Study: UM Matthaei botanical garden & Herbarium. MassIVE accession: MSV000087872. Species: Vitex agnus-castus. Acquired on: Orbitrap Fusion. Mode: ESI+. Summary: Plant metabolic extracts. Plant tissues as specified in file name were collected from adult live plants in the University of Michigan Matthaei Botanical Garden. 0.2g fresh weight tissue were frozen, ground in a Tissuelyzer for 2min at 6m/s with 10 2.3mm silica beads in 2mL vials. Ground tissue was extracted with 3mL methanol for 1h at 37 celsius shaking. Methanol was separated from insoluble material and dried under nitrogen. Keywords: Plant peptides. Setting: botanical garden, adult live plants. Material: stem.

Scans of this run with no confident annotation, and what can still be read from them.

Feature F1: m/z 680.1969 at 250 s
[680.1965, 100] [C34H34NO14+ (precursor)] | [328.1181, 23] [C18H18NO5+] | [634.1893, 13] [C33H32NO12+ loss of CH2O2] | [506.1443, 4] [C27H24NO9+] | [140.0676, 4] | [662.1915, 4] | [76.0542, 2] | [282.1480, 2] [C18H20NO2+] | [80.8938, 2] | [112.0358, 2] | [121.0181, 2]
Annotation: Tentative composition C34H34NO14+. Estimated probability 0.65.

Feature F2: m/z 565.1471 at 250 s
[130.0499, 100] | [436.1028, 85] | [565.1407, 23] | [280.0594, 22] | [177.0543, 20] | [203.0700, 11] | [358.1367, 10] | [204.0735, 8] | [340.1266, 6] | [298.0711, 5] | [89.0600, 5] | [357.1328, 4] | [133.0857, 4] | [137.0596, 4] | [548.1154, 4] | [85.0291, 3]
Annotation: Fragments with one fitting formula: 130.0499 C5H8NO3+, 89.0600 C4H9O2+.

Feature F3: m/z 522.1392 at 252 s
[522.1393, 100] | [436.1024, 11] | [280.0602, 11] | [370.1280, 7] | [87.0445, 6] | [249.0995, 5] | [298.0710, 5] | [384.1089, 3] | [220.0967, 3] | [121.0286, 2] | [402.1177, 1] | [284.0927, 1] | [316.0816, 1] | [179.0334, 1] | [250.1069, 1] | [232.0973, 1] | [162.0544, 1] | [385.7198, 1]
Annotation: Ranked ion formulas (unconfirmed): C27H24NO10+ (score 0.67, explains 97%). Under C27H24NO10+: fragments: 436.1024 C23H18NO8+, 402.1177 C20H20NO8+, 384.1089 C20H18NO7+, 370.1280 C20H20NO6+, 316.0816 C16H14NO6+, 298.0710 C16H12NO5+, 284.0927 C16H14NO4+, 280.0602 C16H10NO4+, 250.1069 C13H16NO4+, 232.0973 C13H14NO3+, 220.0967 C12H14NO3+, 179.0334 C9H7O4+, 162.0544 C9H8NO2+, 121.0286 C7H5O2+, 87.0445 C4H7O2+.

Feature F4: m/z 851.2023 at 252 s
[271.0599, 100] [C15H11O5+] | [599.1179, 19] [C32H23O12+] | [623.1185, 18] [C34H23O12+] | [569.1067, 17] [C31H21O11+] | [683.1383, 8] [C36H27O14+] | [403.1008, 8] [C20H19O9+] | [701.1497, 7] [C36H29O15+] | [665.1248, 6] | [473.0852, 6] [C26H17O9+] | [653.1278, 3]
Annotation: Ion C41H39O20+, likely [M+H]+ of C41H38O20; structure open. Estimated probability 0.75.

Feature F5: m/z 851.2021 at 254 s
[271.0598, 100] [C15H11O5+] | [599.1169, 22] [C32H23O12+] | [623.1168, 20] [C34H23O12+] | [569.1066, 16] [C31H21O11+] | [683.1351, 10] | [701.1494, 9] [C36H29O15+] | [665.1296, 8] | [403.1021, 7] [C20H19O9+] | [473.0863, 6] [C26H17O9+] | [163.0389, 6] [C9H7O3+] | [755.1628, 5] [C39H31O16+ loss of C2H8O4] | [472.8394, 4] | [164.0413, 3] | [377.0629, 3] | [373.8953, 3]
Annotation: Ion C41H39O20+, likely [M+H]+ of C41H38O20; structure open. Estimated probability 0.75.

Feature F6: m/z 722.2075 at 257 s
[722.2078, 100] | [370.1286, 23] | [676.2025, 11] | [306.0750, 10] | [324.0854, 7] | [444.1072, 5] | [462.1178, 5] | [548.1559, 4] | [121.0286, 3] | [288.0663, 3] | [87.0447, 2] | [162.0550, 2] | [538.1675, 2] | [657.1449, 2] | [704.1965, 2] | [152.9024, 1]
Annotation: Precursor loses CH2O2 to 676.2025. Ranked ion formulas (unconfirmed): C36H36NO15+ (score 0.54, explains 96%); C29H41NO18P+ (score 0.33, explains 96%). The first would be C36H35NO15 as [M+H]+. Under C36H36NO15+: main product ions: 704.1965 C36H34NO14+, 676.2025 C35H34NO13+, 548.1559 C29H26NO10+, 538.1675 C35H24NO5+, 462.1178 C25H20NO8+, 444.1072 C25H18NO7+, 370.1286 C20H20NO6+, 324.0854 C18H14NO5+, 306.0750 C18H12NO4+, 288.0663 C18H10NO3+, 162.0550 C9H8NO2+, 121.0286 C7H5O2+, 87.0447 C4H7O2+.

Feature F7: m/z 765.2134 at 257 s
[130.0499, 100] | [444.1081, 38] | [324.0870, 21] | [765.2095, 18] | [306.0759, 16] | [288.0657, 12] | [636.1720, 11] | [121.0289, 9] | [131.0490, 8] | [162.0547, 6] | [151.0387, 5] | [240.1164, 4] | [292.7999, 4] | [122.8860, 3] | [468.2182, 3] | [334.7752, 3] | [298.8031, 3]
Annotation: Tentative composition C33H40NaO19+. The selected precursor is its M+2 isotope peak.

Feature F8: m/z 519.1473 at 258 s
[519.1467, 100] [C23H28NaO12+ (precursor)] | [203.0701, 64] [C12H11O3+] | [339.1223, 34] | [137.0597, 27] [C8H9O2+] | [357.1327, 17] | [175.0753, 8] [C11H11O2+] | [311.1276, 5] [C19H19O4+] | [215.0700, 5] [C13H11O3+] | [321.1118, 3] [C20H17O4+] | [299.0615, 2]
Annotation: Tentative composition C23H28NaO12+. Estimated probability 0.51.

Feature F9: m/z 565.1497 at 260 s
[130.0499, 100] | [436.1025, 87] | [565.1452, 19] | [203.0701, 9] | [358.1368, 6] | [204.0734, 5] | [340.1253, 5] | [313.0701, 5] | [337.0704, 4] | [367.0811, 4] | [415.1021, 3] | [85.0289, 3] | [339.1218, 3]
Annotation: Fragments with one fitting formula: 130.0499 C5H8NO3+. Ranked ion formulas (unconfirmed): C25H29N2O11S+ (score 0.10, explains 97%).

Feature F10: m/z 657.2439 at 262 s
[448.1753, 100] [C26H26NO6+] | [657.2470, 80] [C36H37N2O10+ (precursor)] | [519.2122, 42] [C29H31N2O7+] | [121.0285, 14] [C7H5O2+] | [310.1424, 11] [C16H22O6+•] | [489.1355, 6] | [328.1176, 5] [C18H18NO5+] | [489.2036, 5] [C28H29N2O6+]
Annotation: Tentative composition C36H37N2O10+. Another ion of the same compound would help confirm this. Estimated probability 0.57.

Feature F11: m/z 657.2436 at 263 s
[448.1752, 100] [C26H26NO6+] | [657.2468, 88] [C36H37N2O10+ (precursor)] | [519.2130, 42] [C29H31N2O7+] | [121.0287, 15] [C7H5O2+] | [310.1448, 10] [C19H20NO3+] | [489.1386, 9] | [327.0844, 4] | [328.1163, 3]
Annotation: Tentative composition C36H37N2O10+. Another ion of the same compound would help confirm this. Estimated probability 0.61.

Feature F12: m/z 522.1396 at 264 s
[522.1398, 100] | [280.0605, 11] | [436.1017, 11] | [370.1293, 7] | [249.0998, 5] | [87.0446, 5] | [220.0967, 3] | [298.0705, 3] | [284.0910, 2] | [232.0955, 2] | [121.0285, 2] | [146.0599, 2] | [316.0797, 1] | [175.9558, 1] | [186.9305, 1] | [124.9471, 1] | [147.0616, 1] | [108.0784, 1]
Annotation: Ranked ion formulas (unconfirmed): C27H24NO10+ (score 0.56, explains 78%); C22H29NNaO10S+ (score 0.09, explains 86%). Under C27H24NO10+: fragments: 436.1017 C23H18NO8+, 370.1293 C20H20NO6+, 298.0705 C16H12NO5+, 284.0910 C16H14NO4+, 280.0605 C16H10NO4+, 220.0967 C12H14NO3+, 146.0599 C9H8NO+, 121.0285 C7H5O2+, 87.0446 C4H7O2+.

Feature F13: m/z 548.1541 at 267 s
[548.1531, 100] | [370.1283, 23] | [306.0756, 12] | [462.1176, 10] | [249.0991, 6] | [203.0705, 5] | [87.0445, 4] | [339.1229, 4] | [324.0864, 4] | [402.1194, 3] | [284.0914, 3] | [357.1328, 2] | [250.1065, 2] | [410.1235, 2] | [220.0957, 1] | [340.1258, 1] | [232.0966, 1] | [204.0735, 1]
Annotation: Fragments with one fitting formula: 87.0445 C4H7O2+. Ranked ion formulas (unconfirmed): C29H26NO10+ (score 0.43, explains 89%).

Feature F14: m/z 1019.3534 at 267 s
[339.1225, 100] [C20H19O5+] | [137.0596, 47] [C8H9O2+] | [203.0702, 12] [C12H11O3+] | [357.1332, 7] [C20H21O6+] | [215.0700, 7] [C13H11O3+] | [311.1259, 3]
Annotation: Tentative composition C52H59O21+. Another ion of the same compound would help confirm this. Estimated probability 0.53.

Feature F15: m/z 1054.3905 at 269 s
[357.1329, 100] [C20H21O6+] | [203.0701, 54] [C12H11O3+] | [339.1226, 37] [C20H19O5+] | [137.0597, 8] [C8H9O2+] | [311.1274, 4] | [175.0755, 3]
Annotation: Tentative composition C52H64NO22+. Another ion of the same compound would help confirm this. Estimated probability 0.57.

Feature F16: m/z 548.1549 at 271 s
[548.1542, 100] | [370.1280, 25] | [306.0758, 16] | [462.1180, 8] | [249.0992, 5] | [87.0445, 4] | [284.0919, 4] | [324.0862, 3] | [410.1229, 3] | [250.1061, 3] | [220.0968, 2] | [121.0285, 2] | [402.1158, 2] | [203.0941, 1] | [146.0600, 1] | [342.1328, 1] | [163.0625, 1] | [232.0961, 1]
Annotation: Ranked ion formulas (unconfirmed): C29H26NO10+ (score 0.63, explains 96%). Under C29H26NO10+: main product ions: 462.1180 C25H20NO8+, 410.1229 C22H20NO7+, 370.1280 C20H20NO6+, 324.0862 C18H14NO5+, 306.0758 C18H12NO4+, 284.0919 C16H14NO4+, 220.0968 C12H14NO3+, 121.0285 C7H5O2+, 87.0445 C4H7O2+.

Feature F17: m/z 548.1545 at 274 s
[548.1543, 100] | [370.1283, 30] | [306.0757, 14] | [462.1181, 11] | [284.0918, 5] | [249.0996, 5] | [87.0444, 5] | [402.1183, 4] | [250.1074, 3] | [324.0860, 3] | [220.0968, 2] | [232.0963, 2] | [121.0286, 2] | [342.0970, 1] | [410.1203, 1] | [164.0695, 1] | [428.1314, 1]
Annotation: Ranked ion formulas (unconfirmed): C29H26NO10+ (score 0.52, explains 87%). Under C29H26NO10+: peaks explained: 462.1181 C25H20NO8+, 402.1183 C20H20NO8+, 370.1283 C20H20NO6+, 324.0860 C18H14NO5+, 306.0757 C18H12NO4+, 284.0918 C16H14NO4+, 250.1074 C13H16NO4+, 232.0963 C13H14NO3+, 220.0968 C12H14NO3+, 121.0286 C7H5O2+, 87.0444 C4H7O2+.

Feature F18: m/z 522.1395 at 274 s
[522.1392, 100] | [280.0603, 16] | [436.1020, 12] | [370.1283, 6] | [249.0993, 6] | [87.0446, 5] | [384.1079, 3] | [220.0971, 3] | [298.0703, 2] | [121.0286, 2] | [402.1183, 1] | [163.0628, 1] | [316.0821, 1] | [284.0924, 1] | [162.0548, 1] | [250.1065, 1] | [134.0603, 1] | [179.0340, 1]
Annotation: Ranked ion formulas (unconfirmed): C27H24NO10+ (score 0.68, explains 100%). Under C27H24NO10+: fragment formulas: 436.1020 C23H18NO8+, 402.1183 C20H20NO8+, 384.1079 C20H18NO7+, 370.1283 C20H20NO6+, 316.0821 C16H14NO6+, 298.0703 C16H12NO5+, 284.0924 C16H14NO4+, 280.0603 C16H10NO4+, 250.1065 C13H16NO4+, 220.0971 C12H14NO3+, 162.0548 C9H8NO2+, 121.0286 C7H5O2+, 87.0446 C4H7O2+.

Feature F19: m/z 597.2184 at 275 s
[233.0807, 100] [C13H13O4+] | [417.1539, 73] [C22H25O8+] | [263.0912, 39] [C14H15O5+] | [167.0702, 27] [C9H11O3+] | [181.0494, 19] [C9H9O4+] | [387.1422, 7] [C21H23O7+] | [399.1429, 7] [C22H23O7+] | [127.0389, 5] [C6H7O3+] | [221.0807, 5] [C12H13O4+] | [251.0912, 4] [C13H15O5+] | [187.0753, 4] | [367.1168, 4] | [85.0289, 3] | [219.1010, 3]
Annotation: [M+H]+ of C28H36O14; a weak lead is COc1cc(C(=O)C2COC(c3cc(OC)c(OC4OC(CO)C(O)C(O)C4O)c(OC)c3)C2CO)cc(OC)c1O or something close to it. Likely class: Lignan glycosides. Estimated probability 0.52.

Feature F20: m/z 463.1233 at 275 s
[287.0547, 100] [C15H11O6+] | [463.1258, 26] [C22H23O11+ (precursor)] | [343.0810, 19] [C18H15O7+] | [427.1021, 16] [C22H19O9+ loss of 2 H2O] | [445.1122, 16] [C22H21O10+ loss of H2O] | [313.0703, 8] [C17H13O6+] | [397.0911, 6] [C21H17O8+ loss of CH6O3] | [367.0822, 6] [C20H15O7+ loss of C2H8O4] | [409.0908, 4] [C22H17O8+ loss of 3 H2O]
Annotation: The ion is C22H23O11+. Likely class: Flavonoids. This scan alone may not settle the call. Estimated probability 0.95.

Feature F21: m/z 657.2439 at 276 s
[657.2430, 100] [C36H37N2O10+ (precursor)] | [519.2115, 33] [C29H31N2O7+] | [121.0288, 21] [C7H5O2+] | [448.1739, 17] | [328.1177, 7] [C18H18NO5+] | [310.1434, 6] [C19H20NO3+] | [489.1998, 6] [C25H31NO9+•] | [351.1703, 5] [C21H23N2O3+] | [131.0492, 4] [C9H7O+] | [381.1811, 3] [C22H25N2O4+] | [147.0437, 3] [C9H7O2+] | [444.4898, 3] | [318.7702, 3] | [238.1156, 2] | [195.7733, 2] | [619.7083, 2] | [292.1363, 2] | [223.0090, 2] [C6H7O9+]
Annotation: Ion C36H37N2O10+, likely [M+H]+ of C36H36N2O10; structure open. This scan alone may not settle the call. Estimated probability 0.73.

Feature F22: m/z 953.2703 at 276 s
[177.0545, 100] [C10H9O3+] | [329.0663, 62] [C17H13O7+] | [431.0965, 38] [C21H19O10+] | [449.1080, 37] [C21H21O11+] | [353.0655, 34] [C19H13O7+] | [383.0746, 27] [C20H15O8+] | [413.0880, 26] [C21H17O9+] | [299.0540, 24] [C16H11O6+] | [97.0287, 21] [C5H5O2+] | [167.0338, 18] [C8H7O4+] | [291.0860, 18] [C15H15O6+] | [137.0594, 17] [C8H9O2+] | [395.0759, 16] [C21H15O8+] | [179.0710, 13] [C10H11O3+] | [373.1263, 12] | [145.0288, 10] [C9H5O2+] | [201.0546, 9] [C12H9O3+] | [245.0805, 9] [C14H13O4+]
Annotation: Tentative composition C46H49O22+. Estimated probability 0.63.

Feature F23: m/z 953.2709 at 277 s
[177.0545, 100] [C10H9O3+] | [329.0652, 51] [C17H13O7+] | [449.1089, 35] [C21H21O11+] | [353.0645, 31] [C19H13O7+] | [431.0968, 26] [C21H19O10+] | [383.0768, 24] [C20H15O8+] | [299.0548, 19] [C16H11O6+] | [413.0852, 13] [C21H17O9+] | [137.0594, 13] [C8H9O2+] | [245.0802, 12] [C14H13O4+] | [395.0756, 12] [C21H15O8+] | [291.0861, 11] [C15H15O6+] | [167.0339, 11] [C8H7O4+] | [219.0645, 10] [C12H11O4+] | [179.0701, 9] [C10H11O3+] | [355.1174, 8] [C20H19O6+] | [201.0543, 8] [C12H9O3+] | [97.0287, 8] [C5H5O2+]
Annotation: Tentative composition C46H49O22+. Estimated probability 0.63.

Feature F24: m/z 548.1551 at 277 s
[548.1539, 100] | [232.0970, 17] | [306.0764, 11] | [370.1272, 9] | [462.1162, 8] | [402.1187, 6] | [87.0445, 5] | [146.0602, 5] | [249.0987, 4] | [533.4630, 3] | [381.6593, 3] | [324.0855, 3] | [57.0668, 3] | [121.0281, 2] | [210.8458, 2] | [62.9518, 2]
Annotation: Ranked ion formulas (unconfirmed): C29H26NO10+ (score 0.51, explains 68%). Under C29H26NO10+: fragment formulas: 402.1187 C20H20NO8+, 370.1272 C20H20NO6+, 324.0855 C18H14NO5+, 306.0764 C18H12NO4+, 232.0970 C13H14NO3+, 146.0602 C9H8NO+, 121.0281 C7H5O2+, 87.0445 C4H7O2+.

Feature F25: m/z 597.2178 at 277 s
[233.0808, 100] [C13H13O4+] | [417.1542, 72] [C22H25O8+] | [263.0915, 43] [C14H15O5+] | [167.0703, 26] [C9H11O3+] | [181.0495, 19] [C9H9O4+] | [399.1442, 9] [C22H23O7+] | [387.1442, 8] [C21H23O7+] | [221.0810, 6] [C12H13O4+] | [127.0389, 6] [C6H7O3+] | [367.1178, 4] | [251.0912, 4] [C13H15O5+] | [187.0760, 4] [C12H11O2+] | [219.1016, 3]
Annotation: [M+H]+ of C28H36O14; a weak lead is COc1cc(C(=O)C2COC(c3cc(OC)c(OC4OC(CO)C(O)C(O)C4O)c(OC)c3)C2CO)cc(OC)c1O or something close to it. Likely class: Lignan glycosides. Estimated probability 0.52.
